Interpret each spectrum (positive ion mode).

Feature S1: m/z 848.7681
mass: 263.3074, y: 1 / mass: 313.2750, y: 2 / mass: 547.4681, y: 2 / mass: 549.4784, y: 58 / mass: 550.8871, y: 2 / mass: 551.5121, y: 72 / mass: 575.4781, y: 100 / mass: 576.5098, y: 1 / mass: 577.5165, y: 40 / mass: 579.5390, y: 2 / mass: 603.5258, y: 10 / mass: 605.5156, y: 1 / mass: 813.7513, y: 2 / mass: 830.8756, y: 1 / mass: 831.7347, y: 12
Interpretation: Ion formula C53H102NO6+; adduct and structure open. RT 27.8 min.

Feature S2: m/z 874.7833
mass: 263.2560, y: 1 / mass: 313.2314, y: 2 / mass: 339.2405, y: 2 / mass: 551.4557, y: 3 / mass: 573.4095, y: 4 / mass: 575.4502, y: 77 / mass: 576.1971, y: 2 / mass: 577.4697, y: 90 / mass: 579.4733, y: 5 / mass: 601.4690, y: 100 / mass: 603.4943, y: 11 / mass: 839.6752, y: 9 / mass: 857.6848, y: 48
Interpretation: Best ion formula, uncertain: C55H104NO6+. RT 27.8 min.

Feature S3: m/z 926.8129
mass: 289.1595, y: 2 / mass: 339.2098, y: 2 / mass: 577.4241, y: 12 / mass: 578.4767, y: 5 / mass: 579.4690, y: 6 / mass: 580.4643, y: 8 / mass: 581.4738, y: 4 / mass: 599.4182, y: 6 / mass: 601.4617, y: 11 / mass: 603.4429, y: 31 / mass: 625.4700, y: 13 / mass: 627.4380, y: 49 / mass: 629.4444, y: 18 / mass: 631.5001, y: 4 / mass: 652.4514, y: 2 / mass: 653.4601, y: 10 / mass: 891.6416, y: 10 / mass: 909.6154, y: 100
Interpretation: Best ion formula, uncertain: C59H108NO6+. A better scan would help confirm this. Much of the strong signal is not assigned to this ion. RT 27.8 min.

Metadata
Organism: Homo sapiens
Acquired on: LTQ Velos ETD
This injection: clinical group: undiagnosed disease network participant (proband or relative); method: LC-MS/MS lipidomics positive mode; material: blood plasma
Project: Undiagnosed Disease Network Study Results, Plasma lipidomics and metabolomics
